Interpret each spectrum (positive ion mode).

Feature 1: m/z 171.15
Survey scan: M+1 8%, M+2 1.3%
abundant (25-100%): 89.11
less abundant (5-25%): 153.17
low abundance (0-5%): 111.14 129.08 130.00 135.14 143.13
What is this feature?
Composition C9H19N2O+; not identified further. This scan alone may not settle the call. tR 533 s. CE 35.

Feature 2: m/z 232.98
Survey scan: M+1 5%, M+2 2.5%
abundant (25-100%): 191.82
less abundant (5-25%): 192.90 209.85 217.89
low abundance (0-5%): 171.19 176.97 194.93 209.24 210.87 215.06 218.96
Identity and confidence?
Likely inorganic or metal-containing ion. tR 535 s. CE 35.

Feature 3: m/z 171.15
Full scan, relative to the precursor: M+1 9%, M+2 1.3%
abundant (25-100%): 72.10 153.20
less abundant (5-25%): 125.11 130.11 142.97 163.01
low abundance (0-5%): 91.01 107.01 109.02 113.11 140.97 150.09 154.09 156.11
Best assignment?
Composition C9H19N2O+; not identified further. This scan alone may not settle the call. tR 536 s. CE 35.

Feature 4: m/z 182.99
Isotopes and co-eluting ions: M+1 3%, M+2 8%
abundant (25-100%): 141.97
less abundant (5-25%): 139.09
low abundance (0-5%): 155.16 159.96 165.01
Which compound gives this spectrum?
Likely inorganic or metal-containing ion. tR 537 s. CE 35.

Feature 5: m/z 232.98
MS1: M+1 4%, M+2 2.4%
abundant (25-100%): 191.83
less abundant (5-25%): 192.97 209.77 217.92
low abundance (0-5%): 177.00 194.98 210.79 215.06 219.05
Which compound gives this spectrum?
Likely inorganic or metal-containing ion. This scan alone may not settle the call. tR 538 s. CE 35.

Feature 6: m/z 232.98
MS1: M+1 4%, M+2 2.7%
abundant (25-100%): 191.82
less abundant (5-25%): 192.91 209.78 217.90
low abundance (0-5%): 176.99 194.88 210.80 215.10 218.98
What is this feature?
Likely inorganic or metal-containing ion. tR 541 s. CE 35.

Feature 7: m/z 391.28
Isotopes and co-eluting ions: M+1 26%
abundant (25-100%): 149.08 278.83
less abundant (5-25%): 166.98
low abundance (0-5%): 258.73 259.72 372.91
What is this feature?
Best ion formula, uncertain: C24H39O4+. This scan alone may not settle the call. tR 541 s. CE 35.

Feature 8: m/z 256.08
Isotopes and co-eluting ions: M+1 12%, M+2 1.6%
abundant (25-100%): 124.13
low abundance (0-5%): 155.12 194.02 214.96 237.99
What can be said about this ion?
Best ion formula, uncertain: C11H14NO6+. This scan alone may not settle the call. tR 542 s. CE 35.

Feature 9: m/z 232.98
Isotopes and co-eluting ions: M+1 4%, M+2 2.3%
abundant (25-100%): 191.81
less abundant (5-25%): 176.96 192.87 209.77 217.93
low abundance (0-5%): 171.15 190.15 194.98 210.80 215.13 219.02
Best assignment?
Likely inorganic or metal-containing ion. tR 543 s. CE 35.

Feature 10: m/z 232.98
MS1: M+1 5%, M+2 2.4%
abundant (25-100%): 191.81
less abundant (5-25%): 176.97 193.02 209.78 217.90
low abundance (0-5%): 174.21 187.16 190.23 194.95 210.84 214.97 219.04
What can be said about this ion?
Likely inorganic or metal-containing ion. This scan alone may not settle the call. tR 546 s. CE 35.

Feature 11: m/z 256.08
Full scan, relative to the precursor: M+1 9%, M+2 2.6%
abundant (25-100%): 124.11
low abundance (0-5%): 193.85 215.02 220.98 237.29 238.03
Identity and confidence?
Best ion formula, uncertain: C11H14NO6+. This scan alone may not settle the call. tR 547 s. CE 35.

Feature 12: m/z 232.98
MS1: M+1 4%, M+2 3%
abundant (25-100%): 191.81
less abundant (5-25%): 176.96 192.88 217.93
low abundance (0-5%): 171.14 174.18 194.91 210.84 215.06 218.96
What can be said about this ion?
Likely inorganic or metal-containing ion. tR 549 s. CE 35.

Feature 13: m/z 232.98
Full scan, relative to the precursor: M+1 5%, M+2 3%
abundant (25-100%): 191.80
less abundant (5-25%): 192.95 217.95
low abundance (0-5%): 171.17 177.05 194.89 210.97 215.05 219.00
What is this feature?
Likely inorganic or metal-containing ion. tR 551 s. CE 35.

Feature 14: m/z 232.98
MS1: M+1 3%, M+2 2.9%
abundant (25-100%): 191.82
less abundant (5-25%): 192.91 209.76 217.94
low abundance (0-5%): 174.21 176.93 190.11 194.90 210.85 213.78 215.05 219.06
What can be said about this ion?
Likely inorganic or metal-containing ion. This scan alone may not settle the call. tR 554 s. CE 35.

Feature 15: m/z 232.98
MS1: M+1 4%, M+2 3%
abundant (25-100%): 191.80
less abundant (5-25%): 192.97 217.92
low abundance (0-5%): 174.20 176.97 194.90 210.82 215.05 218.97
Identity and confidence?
Likely inorganic or metal-containing ion. This scan alone may not settle the call. tR 557 s. CE 35.

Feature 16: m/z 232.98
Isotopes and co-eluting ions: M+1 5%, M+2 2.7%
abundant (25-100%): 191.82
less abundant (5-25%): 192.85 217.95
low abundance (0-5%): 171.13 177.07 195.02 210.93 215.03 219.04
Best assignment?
Likely inorganic or metal-containing ion. tR 559 s. CE 35.

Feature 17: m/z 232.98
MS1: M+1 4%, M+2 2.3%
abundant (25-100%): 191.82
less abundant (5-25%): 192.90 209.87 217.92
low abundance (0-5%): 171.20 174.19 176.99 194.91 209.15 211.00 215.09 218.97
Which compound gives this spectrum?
Likely inorganic or metal-containing ion. tR 562 s. CE 35.

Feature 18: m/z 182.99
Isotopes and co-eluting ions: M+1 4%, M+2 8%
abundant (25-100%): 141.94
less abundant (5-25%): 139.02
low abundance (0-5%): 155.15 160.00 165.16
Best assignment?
Likely inorganic or metal-containing ion. tR 564 s. CE 35.

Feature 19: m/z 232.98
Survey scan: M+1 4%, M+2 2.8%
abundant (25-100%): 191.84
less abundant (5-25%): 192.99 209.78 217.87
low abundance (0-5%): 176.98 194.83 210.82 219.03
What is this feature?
Likely inorganic or metal-containing ion. tR 565 s. CE 35.

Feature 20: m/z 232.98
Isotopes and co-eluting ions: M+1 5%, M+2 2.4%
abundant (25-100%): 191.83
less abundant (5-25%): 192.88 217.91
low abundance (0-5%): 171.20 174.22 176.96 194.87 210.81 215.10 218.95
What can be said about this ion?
Likely inorganic or metal-containing ion. This scan alone may not settle the call. tR 570 s. CE 35.

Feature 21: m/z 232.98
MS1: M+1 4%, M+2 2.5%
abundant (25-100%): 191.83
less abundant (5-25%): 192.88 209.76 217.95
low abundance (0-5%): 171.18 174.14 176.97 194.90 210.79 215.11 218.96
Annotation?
Likely inorganic or metal-containing ion. This scan alone may not settle the call. tR 572 s. CE 35.

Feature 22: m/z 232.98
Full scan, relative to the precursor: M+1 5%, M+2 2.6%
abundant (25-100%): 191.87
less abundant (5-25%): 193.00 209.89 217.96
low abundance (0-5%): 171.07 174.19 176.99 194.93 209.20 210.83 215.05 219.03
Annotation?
Likely inorganic or metal-containing ion. This scan alone may not settle the call. tR 575 s. CE 35.

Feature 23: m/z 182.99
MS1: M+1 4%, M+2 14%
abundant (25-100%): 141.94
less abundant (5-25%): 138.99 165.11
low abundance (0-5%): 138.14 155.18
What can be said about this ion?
Likely inorganic or metal-containing ion. This scan alone may not settle the call. tR 577 s. CE 35.

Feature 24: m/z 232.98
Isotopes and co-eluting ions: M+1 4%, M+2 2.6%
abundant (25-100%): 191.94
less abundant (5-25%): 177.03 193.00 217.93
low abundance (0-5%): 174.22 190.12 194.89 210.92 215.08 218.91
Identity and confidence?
Likely inorganic or metal-containing ion. tR 578 s. CE 35.

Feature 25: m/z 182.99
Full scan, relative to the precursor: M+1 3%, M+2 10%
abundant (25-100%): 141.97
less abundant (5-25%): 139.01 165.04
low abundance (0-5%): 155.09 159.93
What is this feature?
Likely inorganic or metal-containing ion. tR 579 s. CE 35.

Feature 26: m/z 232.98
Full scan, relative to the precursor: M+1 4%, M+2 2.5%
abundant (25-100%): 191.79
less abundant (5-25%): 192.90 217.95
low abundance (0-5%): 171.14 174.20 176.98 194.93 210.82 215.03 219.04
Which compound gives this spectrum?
Likely inorganic or metal-containing ion. tR 580 s. CE 35.

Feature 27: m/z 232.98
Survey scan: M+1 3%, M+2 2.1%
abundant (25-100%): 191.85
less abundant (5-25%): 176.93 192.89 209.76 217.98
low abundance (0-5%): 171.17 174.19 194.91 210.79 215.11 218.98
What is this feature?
Likely inorganic or metal-containing ion. tR 583 s. CE 35.

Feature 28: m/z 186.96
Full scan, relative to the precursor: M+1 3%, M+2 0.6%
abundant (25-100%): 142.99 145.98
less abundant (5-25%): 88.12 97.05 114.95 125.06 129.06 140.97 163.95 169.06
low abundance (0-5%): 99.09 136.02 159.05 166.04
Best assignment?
Likely inorganic or metal-containing ion. This scan alone may not settle the call. tR 585 s. CE 35.

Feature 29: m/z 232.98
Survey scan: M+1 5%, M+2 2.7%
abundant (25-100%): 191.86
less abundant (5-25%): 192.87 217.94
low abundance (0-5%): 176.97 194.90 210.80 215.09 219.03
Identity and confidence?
Likely inorganic or metal-containing ion. This scan alone may not settle the call. tR 586 s. CE 35.

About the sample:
Listed for the study as a whole: Physcomitrium patens, blank sample
Instrument: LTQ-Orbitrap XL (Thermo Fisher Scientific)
This injection: tissue: gametophore; organism: Physcomitrium patens; strain: Gransden
Project: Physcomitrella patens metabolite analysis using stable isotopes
